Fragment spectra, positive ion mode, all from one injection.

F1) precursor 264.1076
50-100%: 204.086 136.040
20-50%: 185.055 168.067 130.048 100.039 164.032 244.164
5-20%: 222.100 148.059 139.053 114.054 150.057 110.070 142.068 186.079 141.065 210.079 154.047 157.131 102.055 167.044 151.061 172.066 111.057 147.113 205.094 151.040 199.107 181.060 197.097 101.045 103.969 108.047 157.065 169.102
Tentative composition C10H18NO7+. The call may need more than this one scan. It comes off at 83 s.
Peak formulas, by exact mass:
100.039: C4H6NO2+
102.055: C4H8NO2+
136.040: C7H6NO2+
151.040: C8H7O3+
151.061: C5H11O5+
168.067: C8H10NO3+
204.086: C8H14NO5+

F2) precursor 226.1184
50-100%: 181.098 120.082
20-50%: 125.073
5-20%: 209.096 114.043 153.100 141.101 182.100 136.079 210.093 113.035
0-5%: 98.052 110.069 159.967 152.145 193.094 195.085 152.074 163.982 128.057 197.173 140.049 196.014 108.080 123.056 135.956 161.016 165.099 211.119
Tentative composition C10H16N3O3+. The call may need more than this one scan. It comes off at 154 s.
Peak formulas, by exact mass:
113.035: C4H5N2O2+
120.082: C8H10N+
181.098: C9H13N2O2+
Chance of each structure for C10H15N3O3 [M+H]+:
NC(=O)CCC1NC(=O)C2CCCN2C1=O (in silico), p=0.13
NC(=O)C1CCC(=O)N2CCCC2C(=O)N1, p=0.04
something else, p=0.83

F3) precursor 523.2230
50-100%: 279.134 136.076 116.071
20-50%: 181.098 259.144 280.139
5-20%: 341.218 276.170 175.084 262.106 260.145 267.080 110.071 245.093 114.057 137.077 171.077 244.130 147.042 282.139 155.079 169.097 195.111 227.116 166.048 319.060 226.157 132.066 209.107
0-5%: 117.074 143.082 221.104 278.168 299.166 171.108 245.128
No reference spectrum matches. No formula scored well. Fragments with one fitting formula: 171.077 C7H11N2O3+, 169.097 C8H13N2O2+, 136.076 C8H10NO+, 132.066 C5H10NO3+, 116.071 C5H10NO2+, 110.071 C5H8N3+. It comes off at 176 s.

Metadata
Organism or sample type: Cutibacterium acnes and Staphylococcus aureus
MS platform: maXis
Run details: material: culture XAD16 extract; medium: BHI with XAD16; method: C18 reversed phase, maXis Q-TOF, ESI positive; setting: anaerobic; strain: KPA171202 and JE2; treatment: coculture; extract: methanol-water (4:1)
Title: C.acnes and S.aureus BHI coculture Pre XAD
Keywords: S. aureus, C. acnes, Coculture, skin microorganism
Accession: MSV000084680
